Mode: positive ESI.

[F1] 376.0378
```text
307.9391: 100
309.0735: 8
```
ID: Composition C15H17Cl3N3O2+; not identified further. This scan alone may not settle the call. Much of the strong signal is not assigned to this ion. Observed at 34.4 min. Energy setting: 35.

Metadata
Source given for the study: Cucurbita maxima
MS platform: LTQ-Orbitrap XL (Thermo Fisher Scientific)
Run details: treatment: boiled; organism: Cucurbita maxima; tissue: fruit
Title: LC-MS analysis of boiled squash
